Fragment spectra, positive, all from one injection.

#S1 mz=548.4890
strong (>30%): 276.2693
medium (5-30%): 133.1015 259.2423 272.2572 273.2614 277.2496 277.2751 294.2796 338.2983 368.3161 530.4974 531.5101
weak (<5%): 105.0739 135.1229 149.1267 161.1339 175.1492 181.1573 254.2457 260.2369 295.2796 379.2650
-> Tentative formulas, best first: C31H66NO6+ (score 0.30, explains 40%). Fragments with one fitting formula: 133.1015 C10H13+. Eluted at 7.8 min.

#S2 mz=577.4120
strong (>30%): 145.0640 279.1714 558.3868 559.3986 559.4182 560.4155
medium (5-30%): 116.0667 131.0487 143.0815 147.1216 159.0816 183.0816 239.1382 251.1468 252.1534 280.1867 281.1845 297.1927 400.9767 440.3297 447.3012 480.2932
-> Fragments with one fitting formula: 143.0815 C6H11N2O2+. Eluted at 7.8 min.

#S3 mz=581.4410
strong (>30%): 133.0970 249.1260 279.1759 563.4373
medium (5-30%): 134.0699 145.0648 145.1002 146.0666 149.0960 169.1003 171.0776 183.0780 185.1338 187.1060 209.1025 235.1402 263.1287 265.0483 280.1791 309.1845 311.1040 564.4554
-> Fragments with one fitting formula: 133.0970 C5H13N2O2+. Eluted at 7.8 min.

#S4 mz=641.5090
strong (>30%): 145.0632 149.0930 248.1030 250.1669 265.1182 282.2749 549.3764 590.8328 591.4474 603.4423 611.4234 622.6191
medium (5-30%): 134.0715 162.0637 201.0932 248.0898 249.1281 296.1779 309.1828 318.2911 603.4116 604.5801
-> Fragments with one fitting formula: 134.0715 C7H8N3+. Eluted at 7.8 min.

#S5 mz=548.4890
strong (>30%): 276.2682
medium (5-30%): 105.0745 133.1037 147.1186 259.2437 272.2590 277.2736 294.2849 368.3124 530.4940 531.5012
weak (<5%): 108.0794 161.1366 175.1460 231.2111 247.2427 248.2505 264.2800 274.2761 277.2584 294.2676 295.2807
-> Tentative formulas, best first: C31H66NO6+ (score 0.26, explains 41%). Eluted at 7.8 min.

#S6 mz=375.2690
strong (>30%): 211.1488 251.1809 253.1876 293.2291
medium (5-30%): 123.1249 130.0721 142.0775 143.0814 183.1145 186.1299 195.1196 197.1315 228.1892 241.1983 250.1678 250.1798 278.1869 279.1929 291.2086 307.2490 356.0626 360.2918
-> Ion formula probably C27H35O+. Another ion of the same compound would help confirm this. Eluted at 7.8 min.

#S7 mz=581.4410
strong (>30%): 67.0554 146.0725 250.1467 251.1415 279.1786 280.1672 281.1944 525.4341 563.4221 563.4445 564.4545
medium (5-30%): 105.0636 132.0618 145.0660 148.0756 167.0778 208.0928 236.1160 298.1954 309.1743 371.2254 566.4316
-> Unassigned. Eluted at 7.8 min.

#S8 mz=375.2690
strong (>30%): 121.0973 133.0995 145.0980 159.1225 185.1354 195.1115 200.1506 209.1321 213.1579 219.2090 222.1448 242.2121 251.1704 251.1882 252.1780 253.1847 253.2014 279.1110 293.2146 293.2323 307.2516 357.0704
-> Fragments with one fitting formula: 121.0973 C4H13N2O2+. Eluted at 7.8 min.

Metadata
Mass spectrometer: Xevo TQ MS
Sample metadata: run type: pooled QC
Project: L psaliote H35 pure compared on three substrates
Keywords: Hyperparasite fungi
